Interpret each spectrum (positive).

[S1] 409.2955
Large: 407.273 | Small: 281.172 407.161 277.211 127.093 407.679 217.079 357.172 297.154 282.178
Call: Tentative composition C22H42NaO5+. Another ion of the same compound would help confirm this. RT 420 s.

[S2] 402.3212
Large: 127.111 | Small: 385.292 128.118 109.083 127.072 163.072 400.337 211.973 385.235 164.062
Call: Tentative composition C22H44NO5+. (p = 0.55). RT 405 s.
Chance of each structure for C22H40O5 [M+NH4]+: [(1R,2R,4S)-4-hydroxy-2-octanoyloxycyclohexyl] octanoate, CCCCCCCC(=O)OC1CCC(O)CC1OC(=O)CCCCCCC 0.14 | something else 0.86
Peak assignments: 385.292 C22H41O5+ loss of NH3 | 127.111 C8H15O+

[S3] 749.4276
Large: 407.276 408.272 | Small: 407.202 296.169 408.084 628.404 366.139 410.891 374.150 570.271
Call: No confident match or formula. RT 407 s.

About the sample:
MS platform: maXis
Run type: blank
Method: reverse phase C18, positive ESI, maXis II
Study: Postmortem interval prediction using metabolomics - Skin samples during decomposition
